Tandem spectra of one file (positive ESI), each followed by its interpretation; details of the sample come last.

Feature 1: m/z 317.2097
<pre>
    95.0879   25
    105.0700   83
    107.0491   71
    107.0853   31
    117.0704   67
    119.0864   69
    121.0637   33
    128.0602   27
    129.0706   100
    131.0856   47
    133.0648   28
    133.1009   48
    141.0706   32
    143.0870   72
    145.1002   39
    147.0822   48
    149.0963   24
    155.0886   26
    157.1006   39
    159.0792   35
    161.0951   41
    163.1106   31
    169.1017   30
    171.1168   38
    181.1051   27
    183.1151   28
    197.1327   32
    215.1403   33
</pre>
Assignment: Low-mass fragments fit 171.1168 C13H15+, 169.1017 C13H13+, 149.0963 C10H13O+, 133.1009 C10H13+, 131.0856 C10H11+, 117.0704 C9H9+, 107.0853 C8H11+, 107.0491 C7H7O+, 105.0700 C8H9+. No formula scored well. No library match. Observed at 5.5 min.

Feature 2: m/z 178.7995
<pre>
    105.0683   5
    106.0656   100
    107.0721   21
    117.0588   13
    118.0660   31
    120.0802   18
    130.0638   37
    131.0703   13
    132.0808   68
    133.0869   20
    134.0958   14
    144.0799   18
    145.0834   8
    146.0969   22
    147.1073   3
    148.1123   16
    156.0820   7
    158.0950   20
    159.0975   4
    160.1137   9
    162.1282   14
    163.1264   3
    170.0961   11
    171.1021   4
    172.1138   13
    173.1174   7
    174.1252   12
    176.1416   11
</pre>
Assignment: No formula scored well. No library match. Observed at 4.2 min.

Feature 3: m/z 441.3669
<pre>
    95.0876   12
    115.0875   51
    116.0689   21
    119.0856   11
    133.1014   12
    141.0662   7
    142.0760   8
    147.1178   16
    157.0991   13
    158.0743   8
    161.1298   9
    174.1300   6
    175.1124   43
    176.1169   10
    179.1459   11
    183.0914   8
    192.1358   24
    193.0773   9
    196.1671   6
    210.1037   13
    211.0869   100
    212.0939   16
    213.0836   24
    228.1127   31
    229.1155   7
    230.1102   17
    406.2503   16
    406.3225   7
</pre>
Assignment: Low-mass fragments fit 141.0662 C6H9N2O2+, 133.1014 C10H13+, 119.0856 C9H11+. No formula scored well. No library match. Observed at 6.0 min.

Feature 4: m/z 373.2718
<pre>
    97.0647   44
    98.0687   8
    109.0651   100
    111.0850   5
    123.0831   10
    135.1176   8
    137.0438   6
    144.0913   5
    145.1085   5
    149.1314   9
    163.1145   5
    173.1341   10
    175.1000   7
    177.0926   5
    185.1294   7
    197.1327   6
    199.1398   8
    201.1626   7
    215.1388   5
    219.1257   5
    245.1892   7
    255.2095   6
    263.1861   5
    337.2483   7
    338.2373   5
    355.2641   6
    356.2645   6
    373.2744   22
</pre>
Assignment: Low-mass fragments fit 145.1085 C5H13N4O+, 135.1176 C10H15+, 109.0651 C7H9O+, 97.0647 C6H9O+. No formula scored well. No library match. Observed at 6.1 min.

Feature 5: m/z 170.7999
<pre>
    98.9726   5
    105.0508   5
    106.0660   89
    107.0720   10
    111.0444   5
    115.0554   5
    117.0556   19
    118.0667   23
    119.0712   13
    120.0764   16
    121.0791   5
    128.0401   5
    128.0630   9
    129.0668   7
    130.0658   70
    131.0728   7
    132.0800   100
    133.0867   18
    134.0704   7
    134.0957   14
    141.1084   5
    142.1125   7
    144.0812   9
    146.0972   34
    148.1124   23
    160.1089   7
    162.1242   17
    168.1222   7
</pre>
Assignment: No formula scored well. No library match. Observed at 4.8 min.

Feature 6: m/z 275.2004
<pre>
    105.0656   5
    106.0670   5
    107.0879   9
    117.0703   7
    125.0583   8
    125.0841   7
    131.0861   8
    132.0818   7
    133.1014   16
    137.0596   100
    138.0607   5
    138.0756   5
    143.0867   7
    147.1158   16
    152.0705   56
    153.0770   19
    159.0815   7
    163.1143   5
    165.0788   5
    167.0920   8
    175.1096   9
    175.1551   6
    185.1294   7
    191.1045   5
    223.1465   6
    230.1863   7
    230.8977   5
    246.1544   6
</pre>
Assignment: Tentative composition C18H27O2+. Estimated probability 0.88. Observed at 5.6 min.
Fragment ions: m/z 159.0815 C11H11O+; m/z 137.0596 C8H9O2+; m/z 133.1014 C10H13+; m/z 131.0861 C10H11+; m/z 117.0703 C9H9+

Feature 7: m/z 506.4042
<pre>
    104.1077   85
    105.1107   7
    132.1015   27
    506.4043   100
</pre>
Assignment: Low-mass fragments fit 104.1077 C5H14NO+. Tentative formulas, best first: C27H56NO7+ 0.16. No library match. Observed at 6.2 min.

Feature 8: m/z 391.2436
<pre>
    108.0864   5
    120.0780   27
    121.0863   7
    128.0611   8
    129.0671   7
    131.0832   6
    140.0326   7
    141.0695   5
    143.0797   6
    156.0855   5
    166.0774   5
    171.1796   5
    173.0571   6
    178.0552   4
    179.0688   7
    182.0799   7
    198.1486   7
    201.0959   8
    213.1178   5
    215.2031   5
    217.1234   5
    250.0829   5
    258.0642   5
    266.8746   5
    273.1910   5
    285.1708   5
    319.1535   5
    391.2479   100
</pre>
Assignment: Low-mass fragments fit 141.0695 C11H9+, 121.0863 C5H13O3+. No formula scored well. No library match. Observed at 5.3 min.

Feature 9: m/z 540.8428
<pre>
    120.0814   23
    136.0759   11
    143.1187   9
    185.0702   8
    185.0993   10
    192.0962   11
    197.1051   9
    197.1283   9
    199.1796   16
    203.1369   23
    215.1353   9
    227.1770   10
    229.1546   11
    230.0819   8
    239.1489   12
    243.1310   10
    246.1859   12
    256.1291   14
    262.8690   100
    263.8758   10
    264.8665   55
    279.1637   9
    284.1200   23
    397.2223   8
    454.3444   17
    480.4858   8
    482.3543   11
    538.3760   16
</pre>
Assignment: Low-mass fragments fit 136.0759 C8H10NO+, 120.0814 C8H10N+. No formula scored well. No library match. Observed at 3.6 min.

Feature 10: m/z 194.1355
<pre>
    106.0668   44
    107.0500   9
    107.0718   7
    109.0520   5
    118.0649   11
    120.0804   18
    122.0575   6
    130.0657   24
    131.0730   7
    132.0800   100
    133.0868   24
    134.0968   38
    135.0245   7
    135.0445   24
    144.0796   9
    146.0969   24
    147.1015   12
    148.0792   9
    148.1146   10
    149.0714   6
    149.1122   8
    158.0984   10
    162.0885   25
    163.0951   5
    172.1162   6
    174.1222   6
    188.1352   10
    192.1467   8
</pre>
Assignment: No formula scored well. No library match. Observed at 3.6 min.

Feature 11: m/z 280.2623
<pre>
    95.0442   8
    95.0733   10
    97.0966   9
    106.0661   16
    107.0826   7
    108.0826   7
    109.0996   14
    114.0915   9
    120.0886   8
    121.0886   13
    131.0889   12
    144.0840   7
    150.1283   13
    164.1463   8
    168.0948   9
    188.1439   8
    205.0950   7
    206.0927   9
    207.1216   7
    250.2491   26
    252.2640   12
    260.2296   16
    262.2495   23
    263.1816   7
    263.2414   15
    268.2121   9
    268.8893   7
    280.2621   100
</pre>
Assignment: Low-mass fragments fit 150.1283 C10H16N+, 114.0915 C6H12NO+. No formula scored well. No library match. Observed at 5.5 min.

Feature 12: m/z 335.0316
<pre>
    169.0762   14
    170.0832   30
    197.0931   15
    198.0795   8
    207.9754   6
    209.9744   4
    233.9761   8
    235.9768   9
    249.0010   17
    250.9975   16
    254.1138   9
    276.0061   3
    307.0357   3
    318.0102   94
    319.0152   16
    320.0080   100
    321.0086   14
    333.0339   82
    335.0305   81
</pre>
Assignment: Reads as metal adduct ion. Estimated probability 0.55. Observed at 3.8 min.

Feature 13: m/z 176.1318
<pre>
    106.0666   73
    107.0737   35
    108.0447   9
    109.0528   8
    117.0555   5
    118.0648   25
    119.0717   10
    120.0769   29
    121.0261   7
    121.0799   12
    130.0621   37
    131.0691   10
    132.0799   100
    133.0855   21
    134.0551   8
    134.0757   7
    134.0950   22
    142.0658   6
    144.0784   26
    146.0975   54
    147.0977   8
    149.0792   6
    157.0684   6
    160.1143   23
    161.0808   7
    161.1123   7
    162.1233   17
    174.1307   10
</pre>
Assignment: Low-mass fragments fit 118.0648 C8H8N+. No formula scored well. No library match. Observed at 3.6 min.

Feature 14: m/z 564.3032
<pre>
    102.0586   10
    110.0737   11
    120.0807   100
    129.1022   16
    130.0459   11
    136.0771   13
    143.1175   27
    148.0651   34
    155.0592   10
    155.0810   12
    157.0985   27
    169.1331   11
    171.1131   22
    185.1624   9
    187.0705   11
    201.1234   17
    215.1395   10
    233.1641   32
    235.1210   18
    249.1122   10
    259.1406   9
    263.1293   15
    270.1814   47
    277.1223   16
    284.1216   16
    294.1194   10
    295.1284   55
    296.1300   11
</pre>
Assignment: Tentative composition C27H42N5O8+. Estimated probability 0.76. Observed at 3.3 min.
Fragment ions: m/z 295.1284 C14H19N2O5+; m/z 277.1223 C19H17O2+; m/z 270.1814 C13H24N3O3+; m/z 263.1293 C16H15N4+; m/z 259.1406 C10H19N4O4+; m/z 249.1122 C14H17O4+; m/z 235.1210 C13H17NO3+•; m/z 215.1395 C10H19N2O3+; m/z 201.1234 C9H17N2O3+; m/z 171.1131 C8H15N2O2+; m/z 169.1331 C9H17N2O+; m/z 155.0810 C7H11N2O2+; m/z 143.1175 C7H15N2O+; m/z 129.1022 C6H13N2O+; m/z 120.0807 C8H10N+
Ranked candidates for C27H41N5O8 [M+H]+: CCC(C)C(NC(=O)C(Cc1ccccc1)NC(=O)C(CC(C)C)NC(=O)CN)C(=O)NC(CC(=O)O)C(=O)O (0.10); CC(C)CC(NC(=O)CN)C(=O)NC(Cc1ccccc1)C(=O)NC(CCC(=O)O)C(=O)NC(C(=O)O)C(C)C (0.09); CCC(C)C(NC(=O)C(NC(=O)CN)C(C)C)C(=O)NC(Cc1ccccc1)C(=O)NC(CCC(=O)O)C(=O)O (in silico) (0.05); other (0.76)

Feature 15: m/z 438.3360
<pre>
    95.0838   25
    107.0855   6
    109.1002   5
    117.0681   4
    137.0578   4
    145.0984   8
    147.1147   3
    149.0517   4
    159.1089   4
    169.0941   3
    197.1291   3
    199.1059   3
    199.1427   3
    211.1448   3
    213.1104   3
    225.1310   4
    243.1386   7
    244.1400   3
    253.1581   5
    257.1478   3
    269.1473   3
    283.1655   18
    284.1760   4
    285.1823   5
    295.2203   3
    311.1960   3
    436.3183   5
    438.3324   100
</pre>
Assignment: Low-mass fragments fit 107.0855 C8H11+. No formula scored well. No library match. Observed at 5.2 min.

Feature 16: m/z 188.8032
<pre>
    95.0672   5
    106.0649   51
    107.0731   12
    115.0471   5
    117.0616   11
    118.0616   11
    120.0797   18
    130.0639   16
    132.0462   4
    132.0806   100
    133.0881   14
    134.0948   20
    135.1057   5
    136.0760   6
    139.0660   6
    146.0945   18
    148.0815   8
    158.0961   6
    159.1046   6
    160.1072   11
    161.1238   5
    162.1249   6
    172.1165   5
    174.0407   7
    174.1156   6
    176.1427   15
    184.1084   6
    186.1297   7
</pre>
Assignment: No formula scored well. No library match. Observed at 3.8 min.

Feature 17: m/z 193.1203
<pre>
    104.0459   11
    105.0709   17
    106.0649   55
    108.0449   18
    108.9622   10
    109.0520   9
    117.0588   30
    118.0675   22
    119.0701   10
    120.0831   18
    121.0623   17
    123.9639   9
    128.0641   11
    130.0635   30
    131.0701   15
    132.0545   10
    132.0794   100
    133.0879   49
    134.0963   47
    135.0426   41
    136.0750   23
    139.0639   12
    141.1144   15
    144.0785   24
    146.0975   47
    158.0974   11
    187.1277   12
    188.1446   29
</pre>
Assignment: Low-mass fragments fit 134.0963 C9H12N+. No formula scored well. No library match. Observed at 3.7 min.

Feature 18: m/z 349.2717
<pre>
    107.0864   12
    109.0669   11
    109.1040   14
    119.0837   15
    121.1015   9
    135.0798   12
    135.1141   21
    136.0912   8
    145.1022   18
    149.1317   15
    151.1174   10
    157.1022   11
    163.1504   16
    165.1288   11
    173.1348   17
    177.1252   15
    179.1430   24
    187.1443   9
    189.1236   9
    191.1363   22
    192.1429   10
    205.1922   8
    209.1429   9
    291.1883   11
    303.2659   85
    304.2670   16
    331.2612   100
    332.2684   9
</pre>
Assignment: Neutral losses: H2O to 331.2612, CH2O2 to 303.2659. Low-mass fragments fit 121.1015 C9H13+. Tentative formulas, best first: C20H38NaO3+ 0.17. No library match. Observed at 5.7 min.

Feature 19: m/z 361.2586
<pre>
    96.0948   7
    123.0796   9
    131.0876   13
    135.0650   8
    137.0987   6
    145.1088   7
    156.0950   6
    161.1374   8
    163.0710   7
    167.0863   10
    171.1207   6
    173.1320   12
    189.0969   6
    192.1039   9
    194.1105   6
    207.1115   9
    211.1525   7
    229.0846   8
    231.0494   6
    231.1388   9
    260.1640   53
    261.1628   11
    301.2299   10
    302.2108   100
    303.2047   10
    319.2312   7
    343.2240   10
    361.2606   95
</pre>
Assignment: Low-mass fragments fit 145.1088 C5H13N4O+. No formula scored well. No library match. Observed at 4.9 min.

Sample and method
Source given for the study: Coral
Instrument: Q Exactive
Title: Coral Organelles
Accession: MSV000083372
